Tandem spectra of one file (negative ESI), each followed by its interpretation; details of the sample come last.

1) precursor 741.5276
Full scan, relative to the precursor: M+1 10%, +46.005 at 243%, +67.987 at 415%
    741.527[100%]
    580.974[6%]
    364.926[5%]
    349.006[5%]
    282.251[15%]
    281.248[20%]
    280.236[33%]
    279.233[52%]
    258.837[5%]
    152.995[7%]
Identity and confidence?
Ion formula C41H75NO8P-; adduct and structure open. What was isolated is the M+1 isotope of that ion. Eluted at 692 s. Collision energy 21.5.

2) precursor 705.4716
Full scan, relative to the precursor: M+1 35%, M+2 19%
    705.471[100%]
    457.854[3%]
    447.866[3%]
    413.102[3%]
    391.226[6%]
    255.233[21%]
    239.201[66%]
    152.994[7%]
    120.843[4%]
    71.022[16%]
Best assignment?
Best ion formula, uncertain: C37H70O10P-. Eluted at 739 s. Collision energy 21.5.

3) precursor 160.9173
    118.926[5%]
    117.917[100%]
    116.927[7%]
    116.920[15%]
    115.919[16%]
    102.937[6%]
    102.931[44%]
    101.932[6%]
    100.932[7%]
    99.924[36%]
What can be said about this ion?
Reads as inorganic or metal-containing ion. The spectrum may be mixed. Eluted at 772 s. Collision energy 21.5.

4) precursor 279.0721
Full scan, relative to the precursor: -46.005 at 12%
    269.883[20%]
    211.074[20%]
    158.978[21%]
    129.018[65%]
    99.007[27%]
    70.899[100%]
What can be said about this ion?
Mass differences fit C6H12O6 to 99.007. Ion formula C10H15O9-; adduct and structure open. A better scan would help confirm this. Eluted at 803 s. Collision energy 21.5.

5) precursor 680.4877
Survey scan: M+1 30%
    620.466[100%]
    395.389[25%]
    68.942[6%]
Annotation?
Mass differences fit C2H4O2 to 620.466. A weak lead: LPC 26:0, C34H70NO7P, [M+HCOO]-. Eluted at 814 s. Collision energy 21.5.

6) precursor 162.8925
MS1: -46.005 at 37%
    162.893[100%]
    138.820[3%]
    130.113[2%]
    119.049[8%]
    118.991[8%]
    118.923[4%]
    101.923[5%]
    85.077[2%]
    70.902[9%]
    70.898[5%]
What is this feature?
Reads as inorganic or metal-containing ion. Eluted at 826 s. Collision energy 21.5.

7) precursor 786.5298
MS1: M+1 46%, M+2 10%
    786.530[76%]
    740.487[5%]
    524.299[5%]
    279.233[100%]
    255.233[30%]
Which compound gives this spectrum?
Fragments: 740.487 C40H71NO9P-, 524.299 C24H47NO9P-, 279.233 C18H31O2-, 255.233 C16H31O2-. Ion C42H77NO10P-, likely [M-H]- of C42H78NO10P; structure open. Eluted at 844 s. Collision energy 21.5.
Candidates for C42H78NO10P [M-H]-, with the chance of each: CCCCCC=CCC=CCCCCCCCC(=O)OC(COC(=O)CCCCCCCCCCCCCCC)COP(=O)(O)OCCNC(C)C(=O)O (0.07); CCCCCC=CCC=CCCCCCCCC(=O)OC(COC(=O)CCCCCCCCCCCCCCC)COP(=O)(O)OCCNC(=O)OCC (in silico) (0.04); none of these (0.89)

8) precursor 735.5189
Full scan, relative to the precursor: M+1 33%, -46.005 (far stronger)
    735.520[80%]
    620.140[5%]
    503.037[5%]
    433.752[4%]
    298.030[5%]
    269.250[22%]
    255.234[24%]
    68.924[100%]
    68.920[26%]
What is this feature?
Best ion formula, uncertain: C39H76O10P-. Eluted at 859 s. Collision energy 21.5.

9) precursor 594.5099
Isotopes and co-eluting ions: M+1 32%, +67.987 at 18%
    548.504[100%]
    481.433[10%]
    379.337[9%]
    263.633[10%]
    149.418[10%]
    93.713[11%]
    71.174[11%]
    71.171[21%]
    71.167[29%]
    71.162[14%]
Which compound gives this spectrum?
Mass differences fit CH2O2 to 548.504. Best ion formula, uncertain: C36H68NO5-. Eluted at 905 s. Collision energy 21.5.

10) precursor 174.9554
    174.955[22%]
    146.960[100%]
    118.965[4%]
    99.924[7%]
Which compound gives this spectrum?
Reads as inorganic or metal-containing ion. Eluted at 912 s. Collision energy 21.5.

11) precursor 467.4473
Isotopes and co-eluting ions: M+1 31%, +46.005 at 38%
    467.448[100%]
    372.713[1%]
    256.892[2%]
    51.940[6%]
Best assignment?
Best ion formula, uncertain: C30H59O3-. Eluted at 917 s. Collision energy 21.5.

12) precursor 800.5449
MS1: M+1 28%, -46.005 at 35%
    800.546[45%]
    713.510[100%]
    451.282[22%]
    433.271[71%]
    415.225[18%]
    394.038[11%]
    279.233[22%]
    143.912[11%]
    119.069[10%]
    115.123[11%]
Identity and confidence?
Fragments: 451.282 C22H44O7P-, 415.225 C21H36O6P-, 279.233 C18H31O2-. Ion formula C43H79NO10P-; adduct and structure open. Eluted at 952 s. Collision energy 21.5.

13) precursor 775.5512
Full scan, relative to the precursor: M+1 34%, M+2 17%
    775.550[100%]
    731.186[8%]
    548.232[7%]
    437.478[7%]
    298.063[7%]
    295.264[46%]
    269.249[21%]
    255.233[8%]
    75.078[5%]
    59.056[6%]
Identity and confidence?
Best ion formula, uncertain: C42H80O10P-. Eluted at 976 s. Collision energy 21.5.

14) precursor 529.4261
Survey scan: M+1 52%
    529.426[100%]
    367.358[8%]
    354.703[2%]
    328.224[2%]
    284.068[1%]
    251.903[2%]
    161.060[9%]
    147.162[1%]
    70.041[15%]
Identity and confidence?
Formula: undetermined. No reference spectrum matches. Eluted at 1016 s. Collision energy 21.5.

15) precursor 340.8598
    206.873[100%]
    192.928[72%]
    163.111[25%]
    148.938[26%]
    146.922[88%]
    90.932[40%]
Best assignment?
Reads as inorganic or metal-containing ion. The spectrum may be mixed. Eluted at 1052 s. Collision energy 21.5.

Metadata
Sample origin: Solanum lycopersicum
Instrument: Thermo Q Exactive Plus Orbitrap
Extract: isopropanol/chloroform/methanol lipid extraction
Method: C30 reversed phase, negative mode
Material: roots
Treatment: hypoxia (48 h waterlogging)
Strain: Moneymaker
Dataset: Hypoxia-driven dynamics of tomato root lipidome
